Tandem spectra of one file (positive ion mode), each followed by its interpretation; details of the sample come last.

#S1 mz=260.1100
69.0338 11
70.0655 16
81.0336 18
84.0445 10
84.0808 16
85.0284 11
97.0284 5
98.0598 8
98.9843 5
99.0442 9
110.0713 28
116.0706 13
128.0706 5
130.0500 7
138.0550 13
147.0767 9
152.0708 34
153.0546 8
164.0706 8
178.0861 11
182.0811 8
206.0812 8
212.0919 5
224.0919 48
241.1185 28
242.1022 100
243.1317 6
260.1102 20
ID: Tentative composition C9H19NNaO6+. Another ion of the same compound would help confirm this. Observed at 20 s.

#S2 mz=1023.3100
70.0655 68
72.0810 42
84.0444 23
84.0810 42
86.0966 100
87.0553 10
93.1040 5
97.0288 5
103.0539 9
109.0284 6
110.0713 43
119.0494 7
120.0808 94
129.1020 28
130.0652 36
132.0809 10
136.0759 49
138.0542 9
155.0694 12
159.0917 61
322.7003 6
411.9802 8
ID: Low-mass fragments fit 159.0917 C10H11N2+, 136.0759 C8H10NO+, 132.0809 C9H10N+, 130.0652 C9H8N+, 129.1020 C6H13N2O+, 120.0808 C8H10N+, 110.0713 C5H8N3+, 109.0284 C6H5O2+, 103.0539 C8H7+, 97.0288 C5H5O2+, 87.0553 C3H7N2O+, 86.0966 C5H12N+, 84.0810 C5H10N+, 84.0444 C4H6NO+, 72.0810 C4H10N+, 70.0655 C4H8N+. Often a marker: 159.0917 (tryptophan immonium), 136.0759 (tyrosine immonium), 130.0652 (indole methylene); isomers are possible. Formula: undetermined. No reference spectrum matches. Observed at 294 s.

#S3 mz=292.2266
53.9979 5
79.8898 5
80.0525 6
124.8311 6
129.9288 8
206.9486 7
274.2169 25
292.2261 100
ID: Composition C18H30NO2+; not identified further. Observed at 238 s.

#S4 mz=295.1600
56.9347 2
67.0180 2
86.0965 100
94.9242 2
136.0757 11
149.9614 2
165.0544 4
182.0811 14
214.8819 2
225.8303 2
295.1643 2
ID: Low-mass fragments fit 136.0757 C8H10NO+, 86.0965 C5H12N+. Often a marker: 86.0965 (leucine or isoleucine immonium); isomers are possible. Tentative formulas, best first: C10H23N4O6+ (74% of fragment height). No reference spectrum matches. Observed at 66 s.

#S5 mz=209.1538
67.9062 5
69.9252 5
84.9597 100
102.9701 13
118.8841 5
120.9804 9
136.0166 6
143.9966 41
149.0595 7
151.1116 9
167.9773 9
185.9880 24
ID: Composition C13H21O2+; not identified further. This scan alone may not settle the call. Much of the strong signal is not assigned to this ion. Observed at 230 s.

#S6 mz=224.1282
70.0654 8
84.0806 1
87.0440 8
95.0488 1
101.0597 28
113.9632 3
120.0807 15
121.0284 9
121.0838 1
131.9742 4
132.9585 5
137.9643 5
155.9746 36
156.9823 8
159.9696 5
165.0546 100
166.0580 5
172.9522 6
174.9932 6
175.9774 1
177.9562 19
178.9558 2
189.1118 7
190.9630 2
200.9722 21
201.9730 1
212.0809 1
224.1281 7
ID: Tentative composition C12H18NO3+. Estimated probability 0.81. Observed at 40 s.
Peaks:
- m/z 70.0654 C4H8N+
- m/z 87.0440 C4H7O2+
- m/z 101.0597 C5H9O2+
- m/z 120.0807 C8H10N+
- m/z 121.0284 C7H5O2+
- m/z 165.0546 C9H9O3+ (C3H9N lost)
- m/z 224.1281 C12H18NO3+ precursor

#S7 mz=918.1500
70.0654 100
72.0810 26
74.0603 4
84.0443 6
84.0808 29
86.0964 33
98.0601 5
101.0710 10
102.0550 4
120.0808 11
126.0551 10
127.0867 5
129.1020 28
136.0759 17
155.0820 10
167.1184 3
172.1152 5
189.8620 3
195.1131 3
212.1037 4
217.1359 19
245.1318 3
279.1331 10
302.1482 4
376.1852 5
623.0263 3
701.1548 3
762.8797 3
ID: Low-mass fragments fit 136.0759 C8H10NO+, 129.1020 C6H13N2O+, 127.0867 C6H11N2O+, 126.0551 C6H8NO2+, 120.0808 C8H10N+, 101.0710 C4H9N2O+, 98.0601 C5H8NO+, 86.0964 C5H12N+, 84.0808 C5H10N+, 84.0443 C4H6NO+, 72.0810 C4H10N+, 70.0654 C4H8N+. Often a marker: 136.0759 (tyrosine immonium), 86.0964 (leucine or isoleucine immonium), 84.0808 (lysine or pipecolate immonium); isomers are possible. Formula: undetermined. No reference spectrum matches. Observed at 242 s.

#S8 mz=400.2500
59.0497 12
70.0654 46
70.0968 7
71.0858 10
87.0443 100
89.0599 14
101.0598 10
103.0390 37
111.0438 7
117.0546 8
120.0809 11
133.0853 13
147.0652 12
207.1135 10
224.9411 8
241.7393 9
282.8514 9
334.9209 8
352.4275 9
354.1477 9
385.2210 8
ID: Low-mass fragments fit 147.0652 C6H11O4+, 120.0809 C8H10N+, 117.0546 C5H9O3+, 111.0438 C6H7O2+, 103.0390 C4H7O3+, 101.0598 C5H9O2+, 89.0599 C4H9O2+, 87.0443 C4H7O2+, 71.0858 C5H11+, 70.0654 C4H8N+. Often a marker: 70.0654 (proline immonium); isomers are possible. Formula: undetermined. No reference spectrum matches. Observed at 186 s.

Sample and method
Sample origin: Homo sapiens
Instrument: Q Exactive
Preparation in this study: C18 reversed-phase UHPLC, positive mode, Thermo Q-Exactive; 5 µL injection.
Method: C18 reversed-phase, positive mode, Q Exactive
Time: 12:00
Project: SEED - - part 1 Jan 2018
MassIVE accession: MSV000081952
